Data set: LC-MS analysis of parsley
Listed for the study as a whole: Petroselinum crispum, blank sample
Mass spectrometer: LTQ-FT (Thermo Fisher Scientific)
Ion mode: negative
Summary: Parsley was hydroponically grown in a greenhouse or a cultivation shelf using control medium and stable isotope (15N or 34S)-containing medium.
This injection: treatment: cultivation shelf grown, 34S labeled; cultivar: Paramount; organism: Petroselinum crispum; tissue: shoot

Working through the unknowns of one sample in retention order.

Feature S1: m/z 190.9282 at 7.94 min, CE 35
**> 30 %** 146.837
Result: Likely inorganic or metal-containing ion. The spectrum may be mixed.

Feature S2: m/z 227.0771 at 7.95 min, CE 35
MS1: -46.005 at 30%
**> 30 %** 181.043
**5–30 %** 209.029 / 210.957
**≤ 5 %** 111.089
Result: Best ion formula, uncertain: C7H15O8-. Another ion of the same compound would help confirm this. Some main peaks are unassigned, so the spectrum may be mixed.

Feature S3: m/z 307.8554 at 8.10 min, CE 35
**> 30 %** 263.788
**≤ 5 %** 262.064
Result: Likely inorganic or metal-containing ion.

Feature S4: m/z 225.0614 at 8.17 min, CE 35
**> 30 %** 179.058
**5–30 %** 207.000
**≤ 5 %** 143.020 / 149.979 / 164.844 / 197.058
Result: Ion formula C7H13O8-; adduct and structure open.

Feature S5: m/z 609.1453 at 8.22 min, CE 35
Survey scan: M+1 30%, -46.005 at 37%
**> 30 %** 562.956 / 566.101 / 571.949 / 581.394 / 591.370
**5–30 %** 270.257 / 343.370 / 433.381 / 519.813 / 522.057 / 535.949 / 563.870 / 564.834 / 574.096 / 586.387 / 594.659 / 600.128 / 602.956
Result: Ion formula C27H29O16-; adduct and structure open. Some main peaks are unassigned, so the spectrum may be mixed.

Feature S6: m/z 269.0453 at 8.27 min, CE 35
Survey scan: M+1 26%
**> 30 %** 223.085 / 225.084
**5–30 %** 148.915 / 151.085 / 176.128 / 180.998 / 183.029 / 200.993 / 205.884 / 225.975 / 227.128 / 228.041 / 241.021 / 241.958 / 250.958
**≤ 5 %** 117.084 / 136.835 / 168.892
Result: Best ion formula, uncertain: C15H9O5-. Some main peaks are unassigned, so the spectrum may be mixed.

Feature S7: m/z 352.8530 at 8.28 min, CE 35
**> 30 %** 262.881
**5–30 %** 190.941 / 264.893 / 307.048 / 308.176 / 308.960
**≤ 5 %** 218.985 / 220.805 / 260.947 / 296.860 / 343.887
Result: Likely inorganic or metal-containing ion.

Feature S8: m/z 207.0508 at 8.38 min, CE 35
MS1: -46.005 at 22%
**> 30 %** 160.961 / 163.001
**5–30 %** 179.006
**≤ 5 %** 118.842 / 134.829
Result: Ion formula C7H11O7-; adduct and structure open. This scan alone may not settle the call. Some main peaks are unassigned, so the spectrum may be mixed.

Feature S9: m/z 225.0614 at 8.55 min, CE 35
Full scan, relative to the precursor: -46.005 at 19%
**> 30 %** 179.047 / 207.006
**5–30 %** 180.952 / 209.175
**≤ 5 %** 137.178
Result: Ion formula C7H13O8-; adduct and structure open. Another ion of the same compound would help confirm this. Some main peaks are unassigned, so the spectrum may be mixed.

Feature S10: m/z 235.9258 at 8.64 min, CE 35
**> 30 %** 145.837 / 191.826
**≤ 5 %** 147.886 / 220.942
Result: Likely inorganic or metal-containing ion.

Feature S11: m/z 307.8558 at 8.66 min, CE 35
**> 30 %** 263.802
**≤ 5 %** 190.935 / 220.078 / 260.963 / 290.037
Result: Likely inorganic or metal-containing ion.

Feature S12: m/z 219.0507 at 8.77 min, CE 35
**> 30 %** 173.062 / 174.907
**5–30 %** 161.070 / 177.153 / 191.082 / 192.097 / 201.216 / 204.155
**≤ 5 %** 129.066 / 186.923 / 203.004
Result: Best ion formula, uncertain: C8H11O7-. Some main peaks are unassigned, so the spectrum may be mixed.

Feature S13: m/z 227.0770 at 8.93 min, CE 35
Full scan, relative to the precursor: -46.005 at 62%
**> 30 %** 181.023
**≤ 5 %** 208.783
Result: Best ion formula, uncertain: C7H15O8-. Another ion of the same compound would help confirm this. Some main peaks are unassigned, so the spectrum may be mixed.

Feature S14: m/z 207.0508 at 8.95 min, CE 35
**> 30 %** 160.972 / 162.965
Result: Best ion formula, uncertain: C7H11O7-. This scan alone may not settle the call. Some main peaks are unassigned, so the spectrum may be mixed.

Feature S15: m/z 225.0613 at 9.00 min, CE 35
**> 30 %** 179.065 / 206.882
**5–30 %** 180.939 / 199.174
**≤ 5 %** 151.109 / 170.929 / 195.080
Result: Best ion formula, uncertain: C7H13O8-. Another ion of the same compound would help confirm this. Some main peaks are unassigned, so the spectrum may be mixed.

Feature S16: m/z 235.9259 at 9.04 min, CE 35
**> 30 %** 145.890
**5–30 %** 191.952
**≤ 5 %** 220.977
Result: Likely inorganic or metal-containing ion.

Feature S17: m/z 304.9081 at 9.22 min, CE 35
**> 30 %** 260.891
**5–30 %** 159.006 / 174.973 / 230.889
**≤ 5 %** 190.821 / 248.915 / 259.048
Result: Likely inorganic or metal-containing ion.

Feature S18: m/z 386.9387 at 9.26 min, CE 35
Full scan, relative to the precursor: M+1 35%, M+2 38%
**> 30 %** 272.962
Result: Likely inorganic or metal-containing ion. This scan alone may not settle the call.

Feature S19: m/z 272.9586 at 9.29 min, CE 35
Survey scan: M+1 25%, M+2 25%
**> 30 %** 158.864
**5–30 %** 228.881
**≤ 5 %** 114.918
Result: Likely inorganic or metal-containing ion.

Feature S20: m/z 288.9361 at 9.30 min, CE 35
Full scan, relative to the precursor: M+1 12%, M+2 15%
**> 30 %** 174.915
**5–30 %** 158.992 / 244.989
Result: Likely inorganic or metal-containing ion.

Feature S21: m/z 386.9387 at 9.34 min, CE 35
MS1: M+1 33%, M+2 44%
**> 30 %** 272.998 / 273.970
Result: Likely inorganic or metal-containing ion. This scan alone may not settle the call.

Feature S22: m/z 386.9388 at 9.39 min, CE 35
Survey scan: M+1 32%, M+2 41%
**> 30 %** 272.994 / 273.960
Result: Likely inorganic or metal-containing ion. This scan alone may not settle the call.

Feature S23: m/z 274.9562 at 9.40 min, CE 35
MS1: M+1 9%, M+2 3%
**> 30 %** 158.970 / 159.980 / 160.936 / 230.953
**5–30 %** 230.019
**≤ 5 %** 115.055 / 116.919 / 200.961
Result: Likely inorganic or metal-containing ion.

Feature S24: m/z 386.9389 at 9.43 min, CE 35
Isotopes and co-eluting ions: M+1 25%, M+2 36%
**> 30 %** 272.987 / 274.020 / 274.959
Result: Likely inorganic or metal-containing ion.

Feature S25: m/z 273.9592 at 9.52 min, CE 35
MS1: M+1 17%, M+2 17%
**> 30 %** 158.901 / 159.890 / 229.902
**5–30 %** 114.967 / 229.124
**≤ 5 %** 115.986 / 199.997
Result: Likely inorganic or metal-containing ion.
